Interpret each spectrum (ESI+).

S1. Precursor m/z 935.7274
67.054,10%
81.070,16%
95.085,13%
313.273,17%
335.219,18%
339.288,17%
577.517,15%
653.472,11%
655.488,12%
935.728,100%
Tentative composition C57H100NaO8+. Retention time: 10.8 min.
Assigned peaks: 67.054 = C5H7+ | 81.070 = C6H9+ | 95.085 = C7H11+ | 313.273 = C19H37O3+ | 335.219 = C18H32NaO4+ | 339.288 = C21H39O3+ | 653.472 = C39H66NaO6+ | 655.488 = C39H68NaO6+ | 935.728 = C57H100NaO8+ (precursor)

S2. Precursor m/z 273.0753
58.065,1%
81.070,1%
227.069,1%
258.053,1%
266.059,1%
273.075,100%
Ion formula C15H13O5+; adduct and structure open. Retention time: 10.7 min.

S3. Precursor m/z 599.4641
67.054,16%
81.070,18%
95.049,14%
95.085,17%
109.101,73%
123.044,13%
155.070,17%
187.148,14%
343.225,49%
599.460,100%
C36H64NaO5+; most likely C36H64O5 as [M+Na]+. No structure assigned. Another ion of the same compound would help confirm this. (p = 0.79). Retention time: 10.7 min.
Assigned peaks: 67.054 = C5H7+ | 81.070 = C6H9+ | 95.049 = C6H7O+ | 95.085 = C7H11+ | 109.101 = C8H13+ | 123.044 = C7H7O2+ | 155.070 = C8H11O3+ | 187.148 = C14H19+ | 599.460 = C36H64NaO5+ (precursor)

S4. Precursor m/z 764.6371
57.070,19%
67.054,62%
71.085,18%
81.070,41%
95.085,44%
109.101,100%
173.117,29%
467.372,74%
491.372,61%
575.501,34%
Tentative composition C46H86NO7+. Retention time: 10.7 min.
Assigned peaks: 57.070 = C4H9+ | 67.054 = C5H7+ | 71.085 = C5H11+ | 81.070 = C6H9+ | 95.085 = C7H11+ | 109.101 = C8H13+ | 173.117 = C9H17O3+ | 467.372 = C28H51O5+ | 491.372 = C30H51O5+ | 575.501 = C37H67O4+

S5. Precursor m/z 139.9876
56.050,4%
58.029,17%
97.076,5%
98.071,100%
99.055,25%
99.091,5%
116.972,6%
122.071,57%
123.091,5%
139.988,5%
No annotation. Retention time: 10.6 min.

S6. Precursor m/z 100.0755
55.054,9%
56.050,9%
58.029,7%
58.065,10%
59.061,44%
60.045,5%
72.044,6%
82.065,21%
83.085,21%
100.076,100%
Ion formula C5H10NO+; adduct and structure open. (p = 0.99). Retention time: 10.7 min.
Assigned peaks: 55.054 = C4H7+ | 56.050 = C3H6N+ | 58.029 = C2H4NO+ | 58.065 = C3H8N+ | 60.045 = C2H6NO+ | 72.044 = C3H6NO+ | 82.065 = C5H8N+ | 100.076 = C5H10NO+ (precursor)

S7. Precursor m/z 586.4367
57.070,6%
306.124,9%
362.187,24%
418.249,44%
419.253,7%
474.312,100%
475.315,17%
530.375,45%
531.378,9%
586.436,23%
C36H61NO3P+; most likely C36H60NO3P as [M+H]+. No structure assigned. Class: Benzene and substituted derivatives. (p = 0.83). Retention time: 10.6 min.
Possible structures for C36H60NO3P [M+H]+ (probability): CCCCN(CCCC)P(=O)(Oc1ccc(C(C)(C)C)cc1C(C)(C)C)Oc1ccc(C(C)(C)C)cc1C(C)(C)C (in silico): 0.11 | CC(C)(C)c1cc(C(C)(C)C)c(OP(N)(=O)Oc2c(C(C)(C)C)cc(C(C)(C)C)cc2C(C)(C)C)c(C(C)(C)C)c1 (in silico): 0.03 | something else: 0.86
Assigned peaks: 57.070 = C4H9+ | 306.124 = C16H21NO3P+ | 362.187 = C20H29NO3P+ | 418.249 = C24H37NO3P+ | 474.312 = C28H45NO3P+ | 530.375 = C32H53NO3P+ | 586.436 = C36H61NO3P+ (precursor)

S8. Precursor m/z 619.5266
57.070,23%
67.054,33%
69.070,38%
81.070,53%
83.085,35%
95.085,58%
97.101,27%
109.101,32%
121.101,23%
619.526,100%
C39H71O5+; most likely C39H70O5 as [M+H]+. No structure assigned. (p = 0.80). Retention time: 10.6 min.
Assigned peaks: 57.070 = C4H9+ | 67.054 = C5H7+ | 69.070 = C5H9+ | 81.070 = C6H9+ | 83.085 = C6H11+ | 95.085 = C7H11+ | 97.101 = C7H13+ | 109.101 = C8H13+ | 121.101 = C9H13+ | 619.526 = C39H71O5+ (precursor)

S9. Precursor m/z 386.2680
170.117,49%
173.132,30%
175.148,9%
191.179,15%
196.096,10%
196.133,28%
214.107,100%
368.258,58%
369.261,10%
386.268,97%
C24H36NO3+; most likely C24H35NO3 as [M+H]+. No structure assigned. (p = 0.92). Retention time: 10.8 min.
Assigned peaks: 170.117 = C9H16NO2+ | 173.132 = C13H17+ | 175.148 = C13H19+ | 191.179 = C14H23+ | 196.096 = C10H14NO3+ | 196.133 = C11H18NO2+ | 368.258 = C24H34NO2+ | 386.268 = C24H36NO3+ (precursor)

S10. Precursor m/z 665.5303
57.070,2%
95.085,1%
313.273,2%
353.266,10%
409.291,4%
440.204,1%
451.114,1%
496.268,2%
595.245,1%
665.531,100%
Tentative composition C38H74NaO7+. Retention time: 10.7 min.
Assigned peaks: 57.070 = C4H9+ | 95.085 = C7H11+ | 313.273 = C19H37O3+ | 353.266 = C19H38NaO4+ | 409.291 = C22H42NaO5+ | 665.531 = C38H74NaO7+ (precursor)

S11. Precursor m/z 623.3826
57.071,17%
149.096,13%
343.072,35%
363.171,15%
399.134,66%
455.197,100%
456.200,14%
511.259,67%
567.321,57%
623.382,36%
Neutral losses: C4H8 to 567.321. Low-mass fragments fit 149.096 C10H13O+. Retention time: 10.7 min.

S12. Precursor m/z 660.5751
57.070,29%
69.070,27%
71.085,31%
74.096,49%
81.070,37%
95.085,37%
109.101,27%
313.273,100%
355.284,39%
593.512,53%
Tentative composition C38H78NO7+. Another ion of the same compound would help confirm this. (p = 0.67). Retention time: 10.7 min.
Assigned peaks: 57.070 = C4H9+ | 69.070 = C5H9+ | 71.085 = C5H11+ | 81.070 = C6H9+ | 95.085 = C7H11+ | 109.101 = C8H13+ | 313.273 = C19H37O3+ | 355.284 = C21H39O4+ | 593.512 = C37H69O5+

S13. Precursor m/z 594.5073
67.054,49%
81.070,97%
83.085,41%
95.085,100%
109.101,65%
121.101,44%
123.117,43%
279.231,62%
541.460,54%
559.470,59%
Tentative composition C36H68NO5+. (p = 0.88). Retention time: 10.7 min.
Assigned peaks: 67.054 = C5H7+ | 81.070 = C6H9+ | 83.085 = C6H11+ | 95.085 = C7H11+ | 109.101 = C8H13+ | 121.101 = C9H13+ | 123.117 = C9H15+ | 279.231 = C18H31O2+ | 541.460 = C36H61O3+ | 559.470 = C36H63O4+

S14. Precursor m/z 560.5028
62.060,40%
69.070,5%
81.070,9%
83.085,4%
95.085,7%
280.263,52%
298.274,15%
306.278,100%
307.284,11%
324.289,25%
Tentative composition C36H66NO3+. (p = 0.59). Retention time: 10.7 min.
Assigned peaks: 62.060 = C2H8NO+ | 69.070 = C5H9+ | 81.070 = C6H9+ | 83.085 = C6H11+ | 95.085 = C7H11+ | 280.263 = C18H34NO+ | 298.274 = C18H36NO2+ | 306.278 = C20H36NO+ | 324.289 = C20H38NO2+

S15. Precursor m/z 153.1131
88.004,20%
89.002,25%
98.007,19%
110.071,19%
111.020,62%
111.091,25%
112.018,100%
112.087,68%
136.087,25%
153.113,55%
Ion formula C7H13N4+; adduct and structure open. Retention time: 10.7 min.

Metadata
Species: Alternaria
Mass spectrometer: Q Exactive
Study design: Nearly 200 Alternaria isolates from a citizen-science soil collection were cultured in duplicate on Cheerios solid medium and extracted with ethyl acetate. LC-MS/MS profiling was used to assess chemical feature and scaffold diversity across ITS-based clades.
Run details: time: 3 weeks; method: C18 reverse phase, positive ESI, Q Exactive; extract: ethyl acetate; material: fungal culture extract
Title: Chemical and Genetic Fungal Diversity
